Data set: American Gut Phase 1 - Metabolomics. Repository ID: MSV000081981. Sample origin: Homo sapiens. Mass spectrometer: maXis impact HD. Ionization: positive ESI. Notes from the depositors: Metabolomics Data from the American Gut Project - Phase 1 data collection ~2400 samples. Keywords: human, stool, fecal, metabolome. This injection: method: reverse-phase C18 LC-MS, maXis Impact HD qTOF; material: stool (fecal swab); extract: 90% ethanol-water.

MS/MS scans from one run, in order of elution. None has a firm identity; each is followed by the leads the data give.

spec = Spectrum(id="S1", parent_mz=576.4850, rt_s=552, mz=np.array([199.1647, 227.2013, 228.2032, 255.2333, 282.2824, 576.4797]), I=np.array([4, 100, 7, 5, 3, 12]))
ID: Best ion formula, uncertain: C32H66NO7+. Another ion of the same compound would help confirm this. Confidence 0.76.
Peak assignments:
- 227.2013 C14H27O2+
- 576.4797 precursor

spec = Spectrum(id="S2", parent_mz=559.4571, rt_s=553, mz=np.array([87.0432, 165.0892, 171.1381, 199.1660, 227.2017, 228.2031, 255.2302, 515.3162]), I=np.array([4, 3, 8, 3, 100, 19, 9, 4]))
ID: Composition C32H63O7+; not identified further. This scan alone may not settle the call.

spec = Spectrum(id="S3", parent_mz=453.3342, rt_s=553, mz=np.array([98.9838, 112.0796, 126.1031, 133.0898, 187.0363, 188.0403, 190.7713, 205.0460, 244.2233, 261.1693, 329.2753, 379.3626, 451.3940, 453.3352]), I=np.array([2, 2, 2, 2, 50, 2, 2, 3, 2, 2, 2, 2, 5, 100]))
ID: Composition C30H45O3+; not identified further. This scan alone may not settle the call.

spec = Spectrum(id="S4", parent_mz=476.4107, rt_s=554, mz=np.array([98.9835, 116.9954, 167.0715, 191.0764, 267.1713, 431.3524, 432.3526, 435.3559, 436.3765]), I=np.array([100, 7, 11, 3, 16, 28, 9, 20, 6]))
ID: Best ion formula, uncertain: C30H54NO3+. This scan alone may not settle the call. Much of the strong signal is not assigned to this ion.

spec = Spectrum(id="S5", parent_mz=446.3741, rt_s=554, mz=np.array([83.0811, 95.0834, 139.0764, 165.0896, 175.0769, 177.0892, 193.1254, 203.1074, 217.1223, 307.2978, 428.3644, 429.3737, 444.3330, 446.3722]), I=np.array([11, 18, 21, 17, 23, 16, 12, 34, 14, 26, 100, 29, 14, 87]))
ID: Best ion formula, uncertain: C27H48N3O2+. Confidence 0.57.
Peak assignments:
- 165.0896 C8H11N3O+•
- 177.0892 C9H11N3O+•
- 203.1074 C13H15O2+
- 217.1223 C14H17O2+
- 307.2978 C21H39O+ loss of C6H9N3O
- 428.3644 C27H46N3O+ loss of H2O
- 446.3722 precursor

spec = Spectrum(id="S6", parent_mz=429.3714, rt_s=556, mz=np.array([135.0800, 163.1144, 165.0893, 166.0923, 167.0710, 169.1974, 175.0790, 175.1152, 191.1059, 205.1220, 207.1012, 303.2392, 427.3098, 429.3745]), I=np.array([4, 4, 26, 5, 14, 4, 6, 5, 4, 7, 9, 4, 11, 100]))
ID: Best ion formula, uncertain: C29H49O2+.

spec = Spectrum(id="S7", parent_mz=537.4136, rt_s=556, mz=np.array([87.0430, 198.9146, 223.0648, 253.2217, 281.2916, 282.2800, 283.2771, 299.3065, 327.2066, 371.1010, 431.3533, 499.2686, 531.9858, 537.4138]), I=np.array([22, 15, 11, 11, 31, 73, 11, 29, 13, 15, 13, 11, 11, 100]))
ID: Best ion formula, uncertain: C30H58NaO6+. Another ion of the same compound would help confirm this. Much of the strong signal is not assigned to this ion.

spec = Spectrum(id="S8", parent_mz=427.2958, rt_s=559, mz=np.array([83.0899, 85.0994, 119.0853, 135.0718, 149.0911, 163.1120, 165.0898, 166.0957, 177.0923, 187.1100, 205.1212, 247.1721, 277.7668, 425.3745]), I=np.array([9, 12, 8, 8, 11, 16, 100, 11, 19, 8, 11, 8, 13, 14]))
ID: Best ion formula, uncertain: C26H39N2O3+. Confidence 0.63.
Peak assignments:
- 119.0853 C9H11+
- 149.0911 C5H13N2O3+
- 163.1120 C11H15O+
- 165.0898 C10H13O2+
- 205.1212 C13H17O2+

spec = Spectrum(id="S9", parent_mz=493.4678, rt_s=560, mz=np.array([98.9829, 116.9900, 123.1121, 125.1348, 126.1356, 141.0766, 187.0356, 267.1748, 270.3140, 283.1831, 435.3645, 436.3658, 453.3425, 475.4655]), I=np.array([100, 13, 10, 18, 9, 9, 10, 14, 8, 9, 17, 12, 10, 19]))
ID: By mass alone: 141.0766 C5H9N4O+.

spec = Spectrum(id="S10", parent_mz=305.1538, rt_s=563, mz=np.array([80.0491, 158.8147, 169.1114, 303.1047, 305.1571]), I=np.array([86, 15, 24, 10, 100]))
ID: [M+H]+ of C16H21ClN4, probably Mepiprazole, Cc1cc(CCN2CCN(c3cccc(Cl)c3)CC2)n[nH]1. This scan alone may not settle the call. Confidence 0.79.
Peak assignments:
- 80.0491 C5H6N+
Candidates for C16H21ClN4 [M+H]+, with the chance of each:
- Mepiprazole, Cc1cc(CCN2CCN(c3cccc(Cl)c3)CC2)n[nH]1 0.79
- none of these 0.21

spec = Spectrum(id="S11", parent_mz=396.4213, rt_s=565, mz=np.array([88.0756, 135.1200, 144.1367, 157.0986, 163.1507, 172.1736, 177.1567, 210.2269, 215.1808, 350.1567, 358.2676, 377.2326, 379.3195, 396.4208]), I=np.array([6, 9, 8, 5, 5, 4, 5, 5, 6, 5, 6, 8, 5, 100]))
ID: Best ion formula, uncertain: C26H54NO+. This scan alone may not settle the call.

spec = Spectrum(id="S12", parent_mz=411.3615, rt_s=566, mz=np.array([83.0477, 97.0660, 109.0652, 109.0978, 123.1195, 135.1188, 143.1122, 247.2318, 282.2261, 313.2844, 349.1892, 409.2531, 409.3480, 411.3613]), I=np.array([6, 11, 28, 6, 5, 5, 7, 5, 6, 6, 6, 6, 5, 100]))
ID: Best ion formula, uncertain: C29H47O+. This scan alone may not settle the call.

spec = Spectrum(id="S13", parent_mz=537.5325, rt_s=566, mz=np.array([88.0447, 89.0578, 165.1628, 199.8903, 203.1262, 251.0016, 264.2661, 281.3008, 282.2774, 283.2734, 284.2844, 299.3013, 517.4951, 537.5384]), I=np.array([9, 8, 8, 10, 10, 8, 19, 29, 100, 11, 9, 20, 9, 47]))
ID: Tentatively N-[2-(hexadecanoylamino)ethyl]hexadecanamide, CCCCCCCCCCCCCCCC(=O)NCCNC(=O)CCCCCCCCCCCCCCC or a related isomer (C34H68N2O2, [M+H]+). This scan alone may not settle the call. Confidence 0.69.
Peak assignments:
- 165.1628 C12H21+
- 282.2774 C18H36NO+
- 283.2734 C17H35N2O+
- 537.5384 precursor
Candidates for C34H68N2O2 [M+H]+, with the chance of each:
- N-[2-(hexadecanoylamino)ethyl]hexadecanamide, CCCCCCCCCCCCCCCC(=O)NCCNC(=O)CCCCCCCCCCCCCCC 0.69
- none of these 0.31

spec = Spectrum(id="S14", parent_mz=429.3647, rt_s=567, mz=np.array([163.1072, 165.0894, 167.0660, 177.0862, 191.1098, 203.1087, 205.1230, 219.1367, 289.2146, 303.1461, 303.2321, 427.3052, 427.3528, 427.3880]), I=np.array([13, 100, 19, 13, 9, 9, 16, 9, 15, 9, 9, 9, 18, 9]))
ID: By mass alone: 163.1072 C6H15N2O3+.

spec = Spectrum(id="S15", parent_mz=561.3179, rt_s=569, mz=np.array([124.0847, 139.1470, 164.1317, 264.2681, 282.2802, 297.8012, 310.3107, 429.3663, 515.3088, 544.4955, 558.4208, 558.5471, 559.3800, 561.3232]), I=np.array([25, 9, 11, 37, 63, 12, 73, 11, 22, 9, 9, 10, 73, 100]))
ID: By mass alone: 139.1470 C10H19+.

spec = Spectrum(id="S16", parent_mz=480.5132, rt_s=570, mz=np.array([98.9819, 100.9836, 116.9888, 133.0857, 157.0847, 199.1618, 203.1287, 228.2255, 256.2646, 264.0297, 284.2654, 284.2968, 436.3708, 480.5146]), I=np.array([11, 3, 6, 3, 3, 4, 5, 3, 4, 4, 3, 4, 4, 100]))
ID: Best ion formula, uncertain: C32H66NO+. This scan alone may not settle the call.

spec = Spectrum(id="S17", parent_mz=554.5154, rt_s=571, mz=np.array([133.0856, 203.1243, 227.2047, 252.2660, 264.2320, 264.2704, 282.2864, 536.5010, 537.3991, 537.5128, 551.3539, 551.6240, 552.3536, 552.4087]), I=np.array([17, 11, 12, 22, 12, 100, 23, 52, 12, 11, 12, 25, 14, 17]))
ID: Composition C34H68NO4+; not identified further.

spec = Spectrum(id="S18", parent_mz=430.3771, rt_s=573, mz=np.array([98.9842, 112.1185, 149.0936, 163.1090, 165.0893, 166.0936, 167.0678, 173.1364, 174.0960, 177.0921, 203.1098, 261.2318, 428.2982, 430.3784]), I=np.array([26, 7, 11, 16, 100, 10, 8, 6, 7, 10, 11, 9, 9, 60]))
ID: Not annotated.

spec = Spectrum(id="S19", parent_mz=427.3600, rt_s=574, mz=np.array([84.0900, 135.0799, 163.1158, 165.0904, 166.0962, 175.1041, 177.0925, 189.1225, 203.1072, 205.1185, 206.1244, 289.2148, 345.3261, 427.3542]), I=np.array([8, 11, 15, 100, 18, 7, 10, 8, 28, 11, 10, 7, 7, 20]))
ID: Best ion formula, uncertain: C29H47O2+. This scan alone may not settle the call. Confidence 0.87.
Peak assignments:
- 135.0799 C9H11O+
- 165.0904 C10H13O2+
- 203.1072 C13H15O2+
- 289.2148 C19H29O2+ loss of C10H18
- 427.3542 precursor

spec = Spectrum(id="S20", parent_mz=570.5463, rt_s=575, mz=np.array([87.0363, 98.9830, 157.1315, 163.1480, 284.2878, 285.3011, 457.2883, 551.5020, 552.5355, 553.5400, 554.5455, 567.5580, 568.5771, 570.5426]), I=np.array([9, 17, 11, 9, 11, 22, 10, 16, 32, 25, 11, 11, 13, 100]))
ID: Best ion formula, uncertain: C35H72NO4+.

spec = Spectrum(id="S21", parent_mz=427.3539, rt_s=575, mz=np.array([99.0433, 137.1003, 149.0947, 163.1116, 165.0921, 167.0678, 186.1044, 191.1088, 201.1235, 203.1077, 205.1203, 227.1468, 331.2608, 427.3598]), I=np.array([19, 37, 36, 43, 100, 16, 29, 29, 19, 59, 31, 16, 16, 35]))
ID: Best ion formula, uncertain: C29H47O2+. This scan alone may not settle the call.

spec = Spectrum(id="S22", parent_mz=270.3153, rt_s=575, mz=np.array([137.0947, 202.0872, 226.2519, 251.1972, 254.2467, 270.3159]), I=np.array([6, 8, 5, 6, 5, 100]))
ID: Composition C18H40N+; not identified further.

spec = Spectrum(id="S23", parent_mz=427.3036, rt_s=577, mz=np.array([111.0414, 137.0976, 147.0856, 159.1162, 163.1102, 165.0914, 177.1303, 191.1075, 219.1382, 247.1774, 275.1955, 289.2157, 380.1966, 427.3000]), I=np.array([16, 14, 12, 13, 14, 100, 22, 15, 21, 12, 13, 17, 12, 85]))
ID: By mass alone: 165.0914 C10H13O2+, 159.1162 C12H15+.

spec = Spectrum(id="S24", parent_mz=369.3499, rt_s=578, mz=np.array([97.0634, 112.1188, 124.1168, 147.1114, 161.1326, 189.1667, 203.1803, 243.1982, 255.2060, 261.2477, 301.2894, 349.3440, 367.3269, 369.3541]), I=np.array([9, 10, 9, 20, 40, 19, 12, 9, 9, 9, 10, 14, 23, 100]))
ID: Precursor loses HF to 349.3440. By mass alone: 161.1326 C12H17+.

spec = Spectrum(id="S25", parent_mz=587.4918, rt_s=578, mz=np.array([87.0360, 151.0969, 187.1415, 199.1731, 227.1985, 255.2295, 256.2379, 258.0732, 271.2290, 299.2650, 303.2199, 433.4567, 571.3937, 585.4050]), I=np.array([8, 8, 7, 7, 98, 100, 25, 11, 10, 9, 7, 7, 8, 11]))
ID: Best ion formula, uncertain: C34H67O7+. This scan alone may not settle the call.

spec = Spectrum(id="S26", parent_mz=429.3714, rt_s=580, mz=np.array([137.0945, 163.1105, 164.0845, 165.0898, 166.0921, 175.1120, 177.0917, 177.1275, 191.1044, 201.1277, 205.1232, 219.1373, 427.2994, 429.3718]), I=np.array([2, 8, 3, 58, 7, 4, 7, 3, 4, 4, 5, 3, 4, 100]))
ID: Composition C29H49O2+; not identified further. This scan alone may not settle the call. Confidence 0.96.
Peak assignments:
- 163.1105 C11H15O+
- 165.0898 C10H13O2+
- 175.1120 C12H15O+
- 177.0917 C11H13O2+
- 177.1275 C12H17O+
- 201.1277 C14H17O+
- 219.1373 C14H19O2+
- 429.3718 precursor

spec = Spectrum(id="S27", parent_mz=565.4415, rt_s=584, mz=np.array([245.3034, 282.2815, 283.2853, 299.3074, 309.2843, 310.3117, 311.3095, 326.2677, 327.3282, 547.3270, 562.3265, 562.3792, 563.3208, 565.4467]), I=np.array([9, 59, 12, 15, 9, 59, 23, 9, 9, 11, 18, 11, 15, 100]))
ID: Best ion formula, uncertain: C32H62NaO6+. Another ion of the same compound would help confirm this.

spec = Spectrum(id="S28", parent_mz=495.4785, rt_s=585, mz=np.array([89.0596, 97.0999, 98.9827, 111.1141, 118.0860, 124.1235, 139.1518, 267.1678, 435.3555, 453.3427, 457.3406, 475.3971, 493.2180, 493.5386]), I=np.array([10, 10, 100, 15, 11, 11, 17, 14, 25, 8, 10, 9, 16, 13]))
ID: Best ion formula, uncertain: C32H63O3+. This scan alone may not settle the call. Much of the strong signal is not assigned to this ion.

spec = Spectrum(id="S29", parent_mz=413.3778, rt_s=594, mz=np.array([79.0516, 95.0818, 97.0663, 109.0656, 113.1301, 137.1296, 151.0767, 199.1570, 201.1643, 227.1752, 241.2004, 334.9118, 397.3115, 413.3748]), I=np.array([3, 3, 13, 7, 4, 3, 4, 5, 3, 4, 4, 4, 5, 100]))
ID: Composition C29H49O+; not identified further.
